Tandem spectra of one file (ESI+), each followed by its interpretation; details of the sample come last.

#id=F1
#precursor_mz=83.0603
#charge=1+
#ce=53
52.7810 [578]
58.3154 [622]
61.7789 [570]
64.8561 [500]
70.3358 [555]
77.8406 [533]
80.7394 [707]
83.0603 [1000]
Ion formula C4H7N2+; adduct and structure open. A better scan would help confirm this. Some main peaks are unassigned, so the spectrum may be mixed. Retention time: 27.9 min.

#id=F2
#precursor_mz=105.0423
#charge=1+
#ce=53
56.5613 [106]
62.0520 [107]
64.0160 [1000] = C2H3NNa+ (loss of C2H3N)
70.4812 [95]
Ion formula C4H6N2Na+; adduct and structure open. Another ion of the same compound would help confirm this. Confidence 0.97. Retention time: 27.9 min.

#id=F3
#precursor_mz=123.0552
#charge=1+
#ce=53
78.0342 [63] = C5H4N+ (loss of CH3NO)
80.0495 [451] = C5H6N+ (loss of HNCO)
95.0604 [86] = C5H7N2+ (loss of CO)
96.0448 [177] = C5H6NO+ (loss of HCN)
111.8765 [65]
123.0554 [1000] = C6H7N2O+ precursor
Tentatively Nicotinamide, NC(=O)c1cccnc1 (C6H6N2O, [M+H]+). Class: Pyridines and derivatives. Confidence 0.70. Retention time: 27.8 min.
Chance of each structure for C6H6N2O [M+H]+: Nicotinamide, NC(=O)c1cccnc1, p=70%; Isonicotinamide, NC(=O)c1ccncc1, p=4%; something else, p=26%

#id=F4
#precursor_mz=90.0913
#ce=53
56.0499 [25]
57.0577 [29]
70.0653 [117]
72.0809 [1000] = C4H10N+ (loss of H2O)
90.0915 [605] = C4H12NO+ precursor
Likely Dimethylethanolamine, CN(C)CCO (C4H11NO, [M+H]+). Class: Organonitrogen compounds. Confidence 0.77. Retention time: 27.7 min.
Chance of each structure for C4H11NO [M+H]+: Dimethylethanolamine, CN(C)CCO, p=77%; something else, p=23%

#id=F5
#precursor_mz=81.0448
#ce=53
52.0094 [13]
53.9979 [422]
54.0342 [1000] = C3H4N+ (loss of HCN)
81.0448 [555] = C4H5N2+ precursor
C4H5N2+; most likely C4H4N2 as [M+H]+. No structure assigned. Confidence 0.77. Retention time: 27.9 min.
Chance of each structure for C4H4N2 [M+H]+: Pyrimidine, c1cncnc1, p=30%; Pyrazine, c1cnccn1, p=12%; Pyridazine, c1ccnnc1, p=6%; something else, p=52%

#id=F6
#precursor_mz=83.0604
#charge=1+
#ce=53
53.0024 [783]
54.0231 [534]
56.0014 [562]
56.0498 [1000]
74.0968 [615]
C4H7N2+; most likely C4H6N2 as [M+H]+. No structure assigned. Some main peaks are unassigned, so the spectrum may be mixed. Retention time: 27.7 min.

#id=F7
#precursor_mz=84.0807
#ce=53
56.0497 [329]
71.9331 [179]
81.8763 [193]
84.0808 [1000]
Ion formula C5H10N+; adduct and structure open. May be an in-source fragment. The spectrum may be mixed. Retention time: 27.8 min.

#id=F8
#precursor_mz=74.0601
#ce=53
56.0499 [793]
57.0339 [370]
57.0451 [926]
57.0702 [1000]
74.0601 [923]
Ion formula C3H8NO+; adduct and structure open. A better scan would help confirm this. The spectrum may be mixed. Retention time: 27.8 min.

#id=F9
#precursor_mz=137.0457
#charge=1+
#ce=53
51.0199 [27]
55.0295 [86] = C2H3N2+ (loss of C3H2N2O)
78.8796 [34]
82.0402 [61] = C3H4N3+ (loss of C2HNO)
92.0020 [47]
94.0402 [48] = C4H4N3+ (loss of HNCO)
96.0443 [50]
104.9301 [31]
110.0349 [130] = C4H4N3O+ (loss of HCN)
119.0356 [82] = C5H3N4+ (loss of H2O)
137.0459 [1000] = C5H5N4O+ precursor
Likely Hypoxanthine, Oc1ncnc2nc[nH]c12 (C5H4N4O, [M+H]+). Class: Imidazopyrimidines. Confidence 0.78. Retention time: 27.9 min.
Chance of each structure for C5H4N4O [M+H]+: Hypoxanthine, Oc1ncnc2nc[nH]c12, p=78%; Allopurinol, Oc1ncnc2n[nH]cc12, p=5%; something else, p=17%

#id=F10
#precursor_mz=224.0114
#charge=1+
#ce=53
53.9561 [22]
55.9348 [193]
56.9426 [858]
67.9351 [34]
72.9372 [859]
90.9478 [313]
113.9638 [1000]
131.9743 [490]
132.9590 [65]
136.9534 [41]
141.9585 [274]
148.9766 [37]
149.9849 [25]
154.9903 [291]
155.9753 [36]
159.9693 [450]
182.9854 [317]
Likely inorganic or metal-containing ion. Confidence 0.80. Retention time: 27.8 min.

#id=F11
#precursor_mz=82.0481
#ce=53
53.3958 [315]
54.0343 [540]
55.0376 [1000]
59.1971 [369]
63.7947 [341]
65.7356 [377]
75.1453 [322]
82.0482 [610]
Ion formula C4H5N2+; adduct and structure open. The selected precursor is its M+1 isotope peak. Retention time: 27.9 min.

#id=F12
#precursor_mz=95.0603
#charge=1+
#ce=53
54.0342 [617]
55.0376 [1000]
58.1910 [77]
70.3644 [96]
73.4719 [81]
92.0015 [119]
Ion formula C5H7N2+; adduct and structure open. Some main peaks are unassigned, so the spectrum may be mixed. Retention time: 27.8 min.

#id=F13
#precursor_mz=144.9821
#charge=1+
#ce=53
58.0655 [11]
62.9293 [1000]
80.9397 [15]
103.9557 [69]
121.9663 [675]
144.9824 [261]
Likely inorganic or metal-containing ion. Confidence 0.80. Retention time: 27.9 min.

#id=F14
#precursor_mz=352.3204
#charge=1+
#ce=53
55.0547 [75] = C4H7+
56.0499 [32]
57.0577 [34]
63.0478 [22]
67.0544 [225] = C5H7+
69.0700 [79] = C5H9+
70.0653 [105] = C4H8N+
72.0809 [819] = C4H10N+
79.0544 [89] = C6H7+
81.0700 [132] = C6H9+
90.0913 [159] = C4H12NO+
95.0856 [71] = C7H11+
98.0184 [31]
114.0668 [56]
221.7789 [30]
306.3606 [33]
352.3214 [1000] = C22H42NO2+ precursor
[M+H]+ of C22H41NO2; a weak lead is 2-(dimethylamino)ethyl (9Z,12Z)-octadeca-9,12-dienoate, CCCCCC=CCC=CCCCCCCCC(=O)OCCN(C)C or something close to it. Class: Fatty Acyls. Confidence 0.56. Retention time: 27.7 min.
Chance of each structure for C22H41NO2 [M+H]+: 2-(dimethylamino)ethyl (9Z,12Z)-octadeca-9,12-dienoate, CCCCCC=CCC=CCCCCCCCC(=O)OCCN(C)C, p=56%; N-(1-hydroxybutan-2-yl)octadeca-9,12-dienamide, CCCCCC=CCC=CCCCCCCCC(=O)NC(CC)CO, p=5%; something else, p=39%

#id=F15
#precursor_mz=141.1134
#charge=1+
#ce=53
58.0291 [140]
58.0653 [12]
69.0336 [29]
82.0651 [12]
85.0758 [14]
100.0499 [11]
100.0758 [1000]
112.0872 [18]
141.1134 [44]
Ion formula C6H13N4+; adduct and structure open. Retention time: 27.7 min.

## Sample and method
Acquired on: Thermo Q Exactive Orbitrap
Sample metadata: run type: pooled QC; sample source: Quality Control; treatment group: Quality Control; chromatography: HILIC; Merck SeQuant ZIC-HILIC (150 x 2.1 mm, 5 µm)
Data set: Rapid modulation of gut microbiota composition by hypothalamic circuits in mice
